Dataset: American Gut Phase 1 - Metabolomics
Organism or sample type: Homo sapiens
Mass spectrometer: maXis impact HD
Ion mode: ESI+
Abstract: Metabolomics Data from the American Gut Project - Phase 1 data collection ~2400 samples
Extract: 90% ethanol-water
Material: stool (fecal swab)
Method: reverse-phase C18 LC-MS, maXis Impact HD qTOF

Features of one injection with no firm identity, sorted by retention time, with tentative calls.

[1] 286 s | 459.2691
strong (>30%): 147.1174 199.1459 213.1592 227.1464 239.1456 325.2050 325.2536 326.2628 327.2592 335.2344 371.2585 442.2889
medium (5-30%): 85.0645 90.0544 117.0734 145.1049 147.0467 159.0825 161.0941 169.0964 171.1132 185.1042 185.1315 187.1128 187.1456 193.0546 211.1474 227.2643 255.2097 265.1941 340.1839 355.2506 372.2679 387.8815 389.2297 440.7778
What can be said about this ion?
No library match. No confident formula. By mass alone: 147.1174 C11H15+, 90.0544 C3H8NO2+.

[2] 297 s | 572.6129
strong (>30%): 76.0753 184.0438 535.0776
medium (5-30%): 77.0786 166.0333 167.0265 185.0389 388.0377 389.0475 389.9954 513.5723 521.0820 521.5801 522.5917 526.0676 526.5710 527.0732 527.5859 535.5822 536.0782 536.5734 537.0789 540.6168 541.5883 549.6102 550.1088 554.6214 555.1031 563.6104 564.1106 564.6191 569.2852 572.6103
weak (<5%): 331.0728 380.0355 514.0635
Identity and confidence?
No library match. No confident formula. Losses from the precursor: C2H6O to 526.5710. By mass alone: 76.0753 C3H10NO+.

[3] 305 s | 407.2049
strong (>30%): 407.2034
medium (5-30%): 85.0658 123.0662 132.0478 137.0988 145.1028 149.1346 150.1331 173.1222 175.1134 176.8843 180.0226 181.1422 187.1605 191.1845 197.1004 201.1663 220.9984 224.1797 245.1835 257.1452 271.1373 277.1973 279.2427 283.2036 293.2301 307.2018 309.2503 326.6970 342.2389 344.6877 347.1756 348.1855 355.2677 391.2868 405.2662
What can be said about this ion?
Best ion formula, uncertain: C20H32NaO7+. This scan alone may not settle the call.

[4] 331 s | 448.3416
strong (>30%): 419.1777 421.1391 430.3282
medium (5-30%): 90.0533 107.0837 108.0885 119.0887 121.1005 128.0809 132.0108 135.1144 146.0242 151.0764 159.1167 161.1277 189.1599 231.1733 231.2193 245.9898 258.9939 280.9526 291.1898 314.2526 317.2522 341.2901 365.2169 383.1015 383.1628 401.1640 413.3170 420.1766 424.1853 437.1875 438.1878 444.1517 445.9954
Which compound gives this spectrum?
Best ion formula, uncertain: C27H46NO4+. Much of the strong signal is not assigned to this ion.

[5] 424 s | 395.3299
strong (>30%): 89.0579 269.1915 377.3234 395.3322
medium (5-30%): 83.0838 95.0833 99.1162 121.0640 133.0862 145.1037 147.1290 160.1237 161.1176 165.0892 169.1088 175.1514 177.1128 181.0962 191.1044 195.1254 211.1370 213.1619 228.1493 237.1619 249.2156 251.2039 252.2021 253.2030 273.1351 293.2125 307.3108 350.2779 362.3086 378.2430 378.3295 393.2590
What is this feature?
Best ion formula, uncertain: C28H43O+. This scan alone may not settle the call.

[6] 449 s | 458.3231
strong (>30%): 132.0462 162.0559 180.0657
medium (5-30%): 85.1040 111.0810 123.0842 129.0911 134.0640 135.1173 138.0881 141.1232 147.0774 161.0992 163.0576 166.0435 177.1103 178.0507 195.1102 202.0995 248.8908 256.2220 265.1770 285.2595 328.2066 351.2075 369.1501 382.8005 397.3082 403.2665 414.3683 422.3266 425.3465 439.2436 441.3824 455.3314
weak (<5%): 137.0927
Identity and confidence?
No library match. No confident formula. By mass alone: 135.1173 C10H15+, 129.0911 C7H13O2+, 111.0810 C7H11O+.

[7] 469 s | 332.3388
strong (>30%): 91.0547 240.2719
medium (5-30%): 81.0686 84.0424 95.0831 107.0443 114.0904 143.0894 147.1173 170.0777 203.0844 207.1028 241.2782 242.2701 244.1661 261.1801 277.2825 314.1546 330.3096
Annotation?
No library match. No confident formula. By mass alone: 91.0547 C7H7+.

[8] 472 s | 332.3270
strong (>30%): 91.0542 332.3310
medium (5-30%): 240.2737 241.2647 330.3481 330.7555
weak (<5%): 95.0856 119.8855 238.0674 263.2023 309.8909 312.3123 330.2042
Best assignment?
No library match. No confident formula. Losses from the precursor: C3H9NO2 to 241.2647. By mass alone: 95.0856 C7H11+, 91.0542 C7H7+.

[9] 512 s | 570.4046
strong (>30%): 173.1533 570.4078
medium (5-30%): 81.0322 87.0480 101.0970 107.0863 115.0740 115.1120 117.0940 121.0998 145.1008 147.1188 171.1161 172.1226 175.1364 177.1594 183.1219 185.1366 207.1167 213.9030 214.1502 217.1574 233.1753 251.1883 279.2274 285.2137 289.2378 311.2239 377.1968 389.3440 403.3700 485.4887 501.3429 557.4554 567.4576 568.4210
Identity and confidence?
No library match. No confident formula. By mass alone: 171.1161 C13H15+, 145.1008 C11H13+, 115.1120 C7H15O+, 107.0863 C8H11+.

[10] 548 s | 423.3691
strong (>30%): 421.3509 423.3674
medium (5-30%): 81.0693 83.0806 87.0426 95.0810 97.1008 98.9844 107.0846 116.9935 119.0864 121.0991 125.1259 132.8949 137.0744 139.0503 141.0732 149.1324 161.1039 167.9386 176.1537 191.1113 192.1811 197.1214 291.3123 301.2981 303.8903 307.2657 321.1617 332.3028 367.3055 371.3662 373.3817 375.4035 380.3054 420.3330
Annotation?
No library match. No confident formula. Losses from the precursor: C4H8 to 367.3055. By mass alone: 149.1324 C11H17+, 107.0846 C8H11+, 97.1008 C7H13+, 81.0693 C6H9+.

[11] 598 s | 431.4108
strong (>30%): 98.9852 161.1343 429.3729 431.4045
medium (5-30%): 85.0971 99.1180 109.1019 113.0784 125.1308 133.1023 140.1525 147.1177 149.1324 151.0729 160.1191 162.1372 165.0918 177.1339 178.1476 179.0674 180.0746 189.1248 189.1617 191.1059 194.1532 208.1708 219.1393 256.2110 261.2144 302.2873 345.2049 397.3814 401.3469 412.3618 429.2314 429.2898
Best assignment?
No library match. No confident formula. By mass alone: 149.1324 C11H17+, 109.1019 C8H13+.
